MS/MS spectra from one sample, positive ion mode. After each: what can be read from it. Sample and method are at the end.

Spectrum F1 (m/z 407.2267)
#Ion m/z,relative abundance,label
177.088,38,
207.100,54,
239.124,29,C8H19N2O6+
253.139,19,C9H21N2O6+
269.136,66,C9H21N2O7+
283.153,100,C13H21N3O4+•
284.160,8,C13H22N3O4+
313.167,12,
315.181,15,
316.178,15,
345.190,88,
346.193,26,
359.211,11,
363.199,9,C13H27N6O6+ loss of C2H4O
Annotation?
Ion formula probably C15H31N6O7+. RT 218 s.
Chance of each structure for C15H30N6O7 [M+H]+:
COCOCN(COC)c1nc(N(CO)COC)nc(N(COC)COC)n1: 0.26
not listed: 0.74

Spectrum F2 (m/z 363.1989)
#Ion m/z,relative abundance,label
163.072,61,C6H7N6+
165.084,11,
177.089,11,
179.105,8,C7H11N6+
195.097,25,C6H15N2O5+
207.101,12,
225.109,100,C7H17N2O6+
226.111,13,
239.122,14,
242.143,8,
255.116,12,
271.149,14,
301.161,76,C11H21N6O4+ loss of C2H6O2
331.171,7,C12H23N6O5+ loss of CH4O
Identity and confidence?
Likely formula C13H26N6O6 ([M+H]+, ion C13H27N6O6+). RT 189 s.
Chance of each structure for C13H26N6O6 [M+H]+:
COCN(CO)c1nc(N(CO)COC)nc(N(COC)COC)n1: 0.51
COCN(COC)c1nc(N(CO)CO)nc(N(COC)COC)n1: 0.08
not listed: 0.41

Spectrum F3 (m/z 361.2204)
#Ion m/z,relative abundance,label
163.072,99,
177.088,63,C7H9N6+
193.993,14,
207.086,15,
239.125,27,C11H17N3O3+•
253.140,100,
254.148,15,
283.152,29,
308.904,20,
315.176,13,C12H23N6O4+ loss of C2H6O
329.191,98,C13H25N6O4+ loss of CH4O
333.070,12,
345.056,12,
347.194,13,
What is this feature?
Ion formula probably C14H29N6O5+. RT 221 s.
Chance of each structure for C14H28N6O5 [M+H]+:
COCN(COC)c1nc(N(C)CCO)nc(N(COC)COC)n1: 0.09
CCN(COC)c1nc(N(COC)COC)nc(N(CO)C(C)O)n1: 0.08
COCN(C)c1nc(N(CCO)COC)nc(N(COC)COC)n1: 0.05
COCN(C)c1nc(N(COC)COC)nc(N(COC)COC)n1: 0.04
not listed: 0.74

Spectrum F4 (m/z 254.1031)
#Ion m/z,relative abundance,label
89.064,32,
123.076,12,
149.022,100,C8H5O3+
150.006,15,
150.027,10,
163.099,15,C10H13NO+•
175.967,16,
189.129,11,
191.052,11,
213.908,12,
235.126,15,
237.077,51,C12H13O5+ loss of NH3
238.298,5,
239.995,5,
Which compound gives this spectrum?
Ion formula probably C12H16NO5+. This scan alone may not settle the call. RT 211 s.

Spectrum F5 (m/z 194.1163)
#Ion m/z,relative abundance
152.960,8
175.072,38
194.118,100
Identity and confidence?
Ion formula probably C11H16NO2+. This scan alone may not settle the call. RT 224 s.

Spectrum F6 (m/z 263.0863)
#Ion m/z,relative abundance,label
167.015,34,C8H7O2S+ loss of C2H9FN2O
184.045,7,
187.023,9,C8H8FO2S+ (*CCc1ccc(S(=O)(=O)F)cc1)
226.053,25,
227.056,5,
244.063,27,
246.059,100,C10H13FNO3S+ loss of NH3
247.067,9,
248.054,5,
What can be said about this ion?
Likely 4-(2-acetamidoethyl)benzenesulfonyl fluoride, CC(=O)NCCc1ccc(S(=O)(=O)F)cc1 (C10H12FNO3S, [M+NH4]+). RT 214 s.
Chance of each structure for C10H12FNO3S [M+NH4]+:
4-(2-acetamidoethyl)benzenesulfonyl fluoride, CC(=O)NCCc1ccc(S(=O)(=O)F)cc1: 0.74
not listed: 0.26

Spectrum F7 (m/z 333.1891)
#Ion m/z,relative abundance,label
150.123,10,C5H16N3O2+
163.074,100,
164.071,8,C9H10NO2+
177.088,11,
195.118,8,
206.070,7,
207.104,13,
223.094,15,C10H13N3O3+•
225.109,80,C10H15N3O3+•
226.113,10,
239.124,34,C9H15N6O2+ loss of C3H10O3
239.157,8,
271.148,17,
301.162,37,C11H21N6O4+ loss of CH4O
What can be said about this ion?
Tentatively COCNc1nc(N(CO)COC)nc(N(COC)COC)n1 or a related isomer (C12H24N6O5, [M+H]+). RT 192 s.
Chance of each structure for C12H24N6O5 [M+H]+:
COCN(COC)c1nc(NCO)nc(N(COC)COC)n1: 0.28
COCNc1nc(N(CO)COC)nc(N(COC)COC)n1: 0.24
COCN(C)c1nc(N(CO)COC)nc(N(CO)COC)n1: 0.10
not listed: 0.38

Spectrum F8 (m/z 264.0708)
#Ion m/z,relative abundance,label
162.091,8,C10H12NO+
167.016,31,C8H7O2S+ loss of C2H8FNO2
169.008,5,
187.024,5,
226.052,25,C10H12NO3S+ loss of H3FO
244.062,26,C10H14NO4S+ loss of HF
246.060,100,C10H13FNO3S+ loss of H2O
247.060,16,
248.058,11,
264.069,6,precursor
What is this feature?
Ion formula probably C10H15FNO4S+. Another ion of the same compound would help confirm this. RT 213 s.

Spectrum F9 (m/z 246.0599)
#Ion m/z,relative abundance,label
103.054,6,C8H7+
131.061,10,
162.091,6,C10H12NO+ loss of HFO2S
166.033,5,
167.016,58,
168.020,4,
184.041,11,
185.028,3,C8H9O3S+ loss of C2H4FN
187.021,11,C8H8FO2S+ loss of C2H5NO
226.053,37,C10H12NO3S+ loss of HF
227.055,4,
244.063,66,
246.059,100,precursor
What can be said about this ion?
Composition C10H13FNO3S+; not identified further. RT 212 s.

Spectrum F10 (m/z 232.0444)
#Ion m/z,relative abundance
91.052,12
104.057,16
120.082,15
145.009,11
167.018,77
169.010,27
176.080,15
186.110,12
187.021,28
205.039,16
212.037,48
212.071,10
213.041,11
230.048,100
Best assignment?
Composition C9H11FNO3S+; not identified further. This scan alone may not settle the call. Much of the strong signal is not assigned to this ion. RT 206 s.

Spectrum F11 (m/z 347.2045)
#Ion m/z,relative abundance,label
163.073,59,C6H7N6+
177.088,12,C7H9N6+
207.098,13,C7H15N2O5+
209.115,9,
239.125,100,C11H17N3O3+•
240.128,9,
283.151,6,C11H19N6O3+ loss of C2H8O2
315.177,54,C12H23N6O4+ loss of CH4O
316.184,8,
Annotation?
[M+H]+ of C13H26N6O5; best candidate, uncertain: COCNc1nc(N(COC)COC)nc(N(COC)COC)n1. RT 203 s.
Chance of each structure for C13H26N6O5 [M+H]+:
COCNc1nc(N(COC)COC)nc(N(COC)COC)n1: 0.68
not listed: 0.32

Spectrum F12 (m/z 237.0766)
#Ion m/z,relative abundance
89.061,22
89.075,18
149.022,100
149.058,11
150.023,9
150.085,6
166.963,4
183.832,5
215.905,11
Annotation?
Composition C12H13O5+; not identified further. This scan alone may not settle the call. Much of the strong signal is not assigned to this ion. RT 211 s.

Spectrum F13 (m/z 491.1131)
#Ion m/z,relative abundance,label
162.087,13,
167.017,51,
187.021,20,
226.051,18,
242.924,14,
244.062,36,
246.061,100,
287.084,11,
415.136,10,C20H25F2O5S+ loss of N2OS
417.285,13,
420.843,13,
424.983,10,
432.879,13,
443.124,20,
Best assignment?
[2M+H]+ of C10H12FNO3S; best candidate, uncertain: 4-(2-acetamidoethyl)benzenesulfonyl fluoride, CC(=O)NCCc1ccc(S(=O)(=O)F)cc1. Another ion of the same compound would help confirm this. RT 214 s.

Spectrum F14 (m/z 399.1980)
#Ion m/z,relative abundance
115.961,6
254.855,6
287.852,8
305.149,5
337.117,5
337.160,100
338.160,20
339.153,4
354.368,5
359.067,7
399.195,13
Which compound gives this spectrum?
Likely COCN(CO)c1nc(N(COC)COC)nc(N(COC)COC)n1 (C14H28N6O6, [M+Na]+). Another ion of the same compound would help confirm this. RT 207 s.

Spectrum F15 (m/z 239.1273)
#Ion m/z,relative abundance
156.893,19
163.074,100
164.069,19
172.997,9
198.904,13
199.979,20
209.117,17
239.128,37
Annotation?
Ion formula probably C11H20NaO4+. This scan alone may not settle the call. RT 204 s.

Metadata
Organism: Homo sapiens
MS platform: maXis
Study design: Saliva from children with severe dental caries and caries-free children was profiled by untargeted LC-MS/MS to check whether small-molecule profiles differ with oral health status. The results were compared with biosynthetic gene clusters predicted from oral metagenomes.
This injection: extract: methanol-water (4:1); clinical group: healthy, caries free; material: saliva; dentition stage: Primary; method: C18 reverse phase, ESI positive, maXis
Dataset: Children Saliva
